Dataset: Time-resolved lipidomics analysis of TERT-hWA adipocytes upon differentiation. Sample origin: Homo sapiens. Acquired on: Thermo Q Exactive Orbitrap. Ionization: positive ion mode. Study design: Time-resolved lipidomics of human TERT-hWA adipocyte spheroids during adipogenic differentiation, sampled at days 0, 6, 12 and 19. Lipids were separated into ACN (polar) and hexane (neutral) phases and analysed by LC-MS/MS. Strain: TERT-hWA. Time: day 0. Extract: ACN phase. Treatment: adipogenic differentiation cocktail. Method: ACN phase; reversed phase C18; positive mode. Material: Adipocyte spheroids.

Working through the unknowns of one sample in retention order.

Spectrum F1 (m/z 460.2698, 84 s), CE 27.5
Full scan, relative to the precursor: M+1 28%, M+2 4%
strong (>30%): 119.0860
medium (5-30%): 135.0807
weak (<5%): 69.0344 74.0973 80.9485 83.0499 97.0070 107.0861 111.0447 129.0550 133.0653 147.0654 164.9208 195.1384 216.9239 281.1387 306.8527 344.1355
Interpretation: Ranked ion formulas (unconfirmed): C26H38NO6+ 0.84. Assuming C26H38NO6+: fragments: 135.0807 C9H11O+, 119.0860 C9H11+. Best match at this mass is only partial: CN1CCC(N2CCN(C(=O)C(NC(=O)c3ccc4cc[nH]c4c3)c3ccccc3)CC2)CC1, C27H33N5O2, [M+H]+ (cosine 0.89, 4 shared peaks).

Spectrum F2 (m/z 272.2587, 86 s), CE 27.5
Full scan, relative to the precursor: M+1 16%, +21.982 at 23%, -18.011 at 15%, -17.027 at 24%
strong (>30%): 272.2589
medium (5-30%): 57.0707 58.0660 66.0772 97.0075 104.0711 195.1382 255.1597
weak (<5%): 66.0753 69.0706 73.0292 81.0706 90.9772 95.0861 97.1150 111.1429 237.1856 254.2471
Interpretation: Best ion formula, uncertain: C16H34NO2+.

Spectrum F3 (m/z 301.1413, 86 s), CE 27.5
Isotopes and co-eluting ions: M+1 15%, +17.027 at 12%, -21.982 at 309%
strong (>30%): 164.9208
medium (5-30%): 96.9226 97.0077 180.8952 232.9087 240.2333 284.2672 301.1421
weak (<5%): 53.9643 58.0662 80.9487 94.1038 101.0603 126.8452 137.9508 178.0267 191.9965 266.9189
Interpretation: Ion formula C16H22NaO4+; adduct and structure open. Another ion of the same compound would help confirm this. Much of the strong signal is not assigned to this ion.

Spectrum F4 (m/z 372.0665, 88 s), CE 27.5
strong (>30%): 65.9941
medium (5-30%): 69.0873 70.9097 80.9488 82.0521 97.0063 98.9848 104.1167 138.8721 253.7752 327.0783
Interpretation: Likely inorganic or metal-containing ion. This scan alone may not settle the call. Estimated probability 0.78. The spectrum may be mixed.

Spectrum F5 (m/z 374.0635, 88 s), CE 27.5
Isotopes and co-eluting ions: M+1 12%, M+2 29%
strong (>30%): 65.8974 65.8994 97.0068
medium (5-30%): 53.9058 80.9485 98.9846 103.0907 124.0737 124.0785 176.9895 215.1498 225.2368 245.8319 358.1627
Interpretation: Likely inorganic or metal-containing ion. This scan alone may not settle the call. Estimated probability 0.78.

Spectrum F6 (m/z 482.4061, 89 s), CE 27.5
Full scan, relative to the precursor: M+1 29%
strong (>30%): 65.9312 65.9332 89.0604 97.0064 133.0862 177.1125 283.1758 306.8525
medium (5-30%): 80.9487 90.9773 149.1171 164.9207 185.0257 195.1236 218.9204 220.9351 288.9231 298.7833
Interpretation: Ion C25H56NO7+, likely [M+NH4]+ of C25H52O7; structure open. Much of the strong signal is not assigned to this ion.

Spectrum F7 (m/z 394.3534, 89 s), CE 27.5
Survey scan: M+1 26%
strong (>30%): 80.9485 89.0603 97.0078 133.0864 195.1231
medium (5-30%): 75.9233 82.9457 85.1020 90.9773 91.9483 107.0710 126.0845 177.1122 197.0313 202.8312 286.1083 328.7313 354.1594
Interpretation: Ion C21H48NO5+, likely [M+NH4]+ of C21H44O5; structure open. Class: Organooxygen compounds. Estimated probability 0.89.
Assigned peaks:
  195.1231 C8H19O5+
  107.0710 C4H11O3+
  85.1020 C6H13+
Candidates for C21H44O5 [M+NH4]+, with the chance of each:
  2-[2-[2-(2-tridecoxyethoxy)ethoxy]ethoxy]ethanol, CCCCCCCCCCCCCOCCOCCOCCOCCO: 0.23
  CCCCCCCCCCCC(C)OCCOCCOCCOCCO (in silico): 0.04
  other: 0.73

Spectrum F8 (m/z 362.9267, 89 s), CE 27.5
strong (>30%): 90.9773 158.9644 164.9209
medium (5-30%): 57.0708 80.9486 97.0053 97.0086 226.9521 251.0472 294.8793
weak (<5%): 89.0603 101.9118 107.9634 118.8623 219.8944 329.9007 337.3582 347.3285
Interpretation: Likely inorganic or metal-containing ion. Estimated probability 0.80. The spectrum may be mixed.

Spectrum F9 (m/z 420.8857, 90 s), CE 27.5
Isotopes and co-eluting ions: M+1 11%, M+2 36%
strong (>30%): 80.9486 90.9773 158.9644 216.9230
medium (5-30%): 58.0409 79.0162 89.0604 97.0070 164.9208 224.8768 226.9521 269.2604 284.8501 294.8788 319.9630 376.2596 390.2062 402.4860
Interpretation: Likely inorganic or metal-containing ion. Estimated probability 0.80.

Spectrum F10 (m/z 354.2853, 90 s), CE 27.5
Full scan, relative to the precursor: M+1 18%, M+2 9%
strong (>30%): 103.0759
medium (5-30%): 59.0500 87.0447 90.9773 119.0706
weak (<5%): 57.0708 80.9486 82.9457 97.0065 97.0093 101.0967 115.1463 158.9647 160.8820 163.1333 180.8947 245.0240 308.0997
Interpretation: [M+NH4]+ of C17H36O6; best candidate, uncertain: CCCCOCCOCCOCOCCOCCOCCCC. Estimated probability 0.60.
Assigned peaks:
  119.0706 C5H11O3+
  103.0759 C5H11O2+
  87.0447 C4H7O2+
  59.0500 C3H7O+
Candidates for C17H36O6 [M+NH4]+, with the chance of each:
  CCCCOCCOCCOCOCCOCCOCCCC: 0.60
  other: 0.40

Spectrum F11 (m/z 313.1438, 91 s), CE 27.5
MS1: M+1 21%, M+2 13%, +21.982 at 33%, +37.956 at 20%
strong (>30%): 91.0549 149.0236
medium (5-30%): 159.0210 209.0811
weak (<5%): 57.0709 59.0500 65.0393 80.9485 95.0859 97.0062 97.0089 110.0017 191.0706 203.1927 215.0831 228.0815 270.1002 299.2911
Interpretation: Likely Benzyl butyl phthalate, CCCCOC(=O)c1ccccc1C(=O)OCc1ccccc1 or a close isomer (C19H20O4, [M+H]+). Estimated probability 0.82.
Assigned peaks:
  209.0811 C11H13O4+
  149.0236 C8H5O3+
  91.0549 C7H7+
Candidates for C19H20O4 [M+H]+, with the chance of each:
  Benzyl butyl phthalate, CCCCOC(=O)c1ccccc1C(=O)OCc1ccccc1: 0.82
  other: 0.18

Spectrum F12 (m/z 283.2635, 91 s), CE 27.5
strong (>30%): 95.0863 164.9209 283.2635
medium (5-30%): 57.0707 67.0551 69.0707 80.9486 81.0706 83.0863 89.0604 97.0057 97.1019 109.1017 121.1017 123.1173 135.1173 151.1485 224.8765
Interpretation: Ion C18H35O2+, likely [M+H]+ of C18H34O2; structure open. Estimated probability 0.91. The spectrum may be mixed.
Assigned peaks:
  283.2635 C18H35O2+ (precursor)
  151.1485 C11H19+
  135.1173 C10H15+
  123.1173 C9H15+
  121.1017 C9H13+
  109.1017 C8H13+
  97.1019 C7H13+
  95.0863 C7H11+
  83.0863 C6H11+
  81.0706 C6H9+
  69.0707 C5H9+
  67.0551 C5H7+
  57.0707 C4H9+

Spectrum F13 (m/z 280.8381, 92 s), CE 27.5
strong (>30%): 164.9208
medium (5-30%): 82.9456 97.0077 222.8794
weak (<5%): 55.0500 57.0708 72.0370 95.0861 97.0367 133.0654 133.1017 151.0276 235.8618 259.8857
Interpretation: Likely inorganic or metal-containing ion. Estimated probability 0.80. The spectrum may be mixed.

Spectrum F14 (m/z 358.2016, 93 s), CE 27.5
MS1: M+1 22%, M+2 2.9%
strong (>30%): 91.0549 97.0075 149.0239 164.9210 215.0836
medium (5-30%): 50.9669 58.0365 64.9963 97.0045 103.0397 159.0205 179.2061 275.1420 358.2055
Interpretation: Best ion formula, uncertain: C21H28NO4+. This scan alone may not settle the call. Much of the strong signal is not assigned to this ion.

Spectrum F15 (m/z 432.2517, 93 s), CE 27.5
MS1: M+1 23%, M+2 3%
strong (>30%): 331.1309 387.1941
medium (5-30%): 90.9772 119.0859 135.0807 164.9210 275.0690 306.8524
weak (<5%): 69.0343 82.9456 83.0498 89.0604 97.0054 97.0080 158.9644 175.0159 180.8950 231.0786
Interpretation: Mass differences fit C2H7N to 387.1941. Ranked ion formulas (unconfirmed): C21H39NO6P+ 0.68. If right, neutral C21H38NO6P, [M+H]+. Assuming C21H39NO6P+: peaks explained: 387.1941 C19H32O6P+, 331.1309 C15H24O6P+, 275.0690 C11H16O6P+, 231.0786 C10H16O4P+, 175.0159 C6H8O4P+, 135.0807 C9H11O+, 119.0859 C9H11+. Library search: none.

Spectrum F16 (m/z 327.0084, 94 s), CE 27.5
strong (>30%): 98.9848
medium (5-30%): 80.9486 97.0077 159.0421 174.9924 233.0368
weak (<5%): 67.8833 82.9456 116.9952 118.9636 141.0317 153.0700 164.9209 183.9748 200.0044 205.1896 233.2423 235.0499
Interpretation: Best ion formula, uncertain: C9H19Cl3O4P+. The spectrum may be mixed.

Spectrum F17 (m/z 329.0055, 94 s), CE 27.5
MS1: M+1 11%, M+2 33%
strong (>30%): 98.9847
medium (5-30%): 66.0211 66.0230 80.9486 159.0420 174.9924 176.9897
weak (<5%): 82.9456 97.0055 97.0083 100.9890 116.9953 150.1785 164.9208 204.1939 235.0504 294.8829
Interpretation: Best ion formula, uncertain: C9H19Cl3O4P+. What was isolated is the M+2 isotope of that ion.

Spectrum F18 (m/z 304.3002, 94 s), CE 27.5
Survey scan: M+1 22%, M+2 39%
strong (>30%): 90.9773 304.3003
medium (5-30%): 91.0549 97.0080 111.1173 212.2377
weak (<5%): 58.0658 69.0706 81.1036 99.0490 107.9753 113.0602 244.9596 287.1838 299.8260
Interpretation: Ion formula C21H38N+; adduct and structure open. Estimated probability 0.95.
Assigned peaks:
  304.3003 C21H38N+ (precursor)
  212.2377 C14H30N+ (C7H8 lost)
  111.1173 C8H15+
  91.0549 C7H7+
  69.0706 C5H9+
  58.0658 C3H8N+

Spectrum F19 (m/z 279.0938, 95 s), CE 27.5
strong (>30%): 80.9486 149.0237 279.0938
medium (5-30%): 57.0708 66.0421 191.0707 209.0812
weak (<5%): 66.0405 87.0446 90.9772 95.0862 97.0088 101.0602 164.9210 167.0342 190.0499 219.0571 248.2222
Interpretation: Best ion formula, uncertain: C18H16OP+. The call may need more than this one scan. Much of the strong signal is not assigned to this ion. The spectrum may be mixed.

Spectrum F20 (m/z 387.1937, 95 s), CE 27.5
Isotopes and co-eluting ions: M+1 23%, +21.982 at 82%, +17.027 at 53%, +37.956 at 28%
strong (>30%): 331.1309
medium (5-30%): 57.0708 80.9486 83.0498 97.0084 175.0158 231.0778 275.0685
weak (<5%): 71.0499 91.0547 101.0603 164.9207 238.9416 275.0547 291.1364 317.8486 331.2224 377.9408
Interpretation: Mass differences fit C4H8 to 331.1309. By mass alone: 83.0498 C5H7O+. Formula: undetermined. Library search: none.

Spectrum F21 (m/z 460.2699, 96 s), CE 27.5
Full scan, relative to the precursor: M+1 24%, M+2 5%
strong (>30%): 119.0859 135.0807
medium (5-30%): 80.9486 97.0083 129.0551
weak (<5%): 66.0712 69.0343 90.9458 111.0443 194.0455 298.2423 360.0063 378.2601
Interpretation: By mass alone: 135.0807 C9H11O+, 129.0551 C6H9O3+, 119.0859 C9H11+. Formula: undetermined. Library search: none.

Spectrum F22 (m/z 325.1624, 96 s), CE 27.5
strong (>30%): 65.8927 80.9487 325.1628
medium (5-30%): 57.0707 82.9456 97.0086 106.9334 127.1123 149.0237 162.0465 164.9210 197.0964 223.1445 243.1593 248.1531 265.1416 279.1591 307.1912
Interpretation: Ion formula C15H26NaO6+; adduct and structure open. Another ion of the same compound would help confirm this. Much of the strong signal is not assigned to this ion. The spectrum may be mixed.

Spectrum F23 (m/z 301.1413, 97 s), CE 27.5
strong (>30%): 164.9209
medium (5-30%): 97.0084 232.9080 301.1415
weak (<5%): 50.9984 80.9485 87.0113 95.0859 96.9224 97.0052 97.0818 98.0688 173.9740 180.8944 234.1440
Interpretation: Ion formula C16H22NaO4+; adduct and structure open. Another ion of the same compound would help confirm this. Much of the strong signal is not assigned to this ion. The spectrum may be mixed.

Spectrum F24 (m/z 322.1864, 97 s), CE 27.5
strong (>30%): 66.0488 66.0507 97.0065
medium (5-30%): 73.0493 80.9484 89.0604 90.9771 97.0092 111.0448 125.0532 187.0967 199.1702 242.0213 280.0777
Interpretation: By mass alone: 111.0448 C6H7O2+, 89.0604 C4H9O2+. Often a marker: 89.0604 (polyethylene glycol unit); isomers are possible. Formula: undetermined. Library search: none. The spectrum may be mixed.

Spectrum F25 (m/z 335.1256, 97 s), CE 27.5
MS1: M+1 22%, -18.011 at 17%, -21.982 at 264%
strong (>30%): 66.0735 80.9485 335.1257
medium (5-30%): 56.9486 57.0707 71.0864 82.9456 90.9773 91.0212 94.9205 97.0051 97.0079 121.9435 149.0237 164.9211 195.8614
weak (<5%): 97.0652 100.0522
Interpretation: Ion formula C19H20NaO4+; adduct and structure open. Another ion of the same compound would help confirm this.
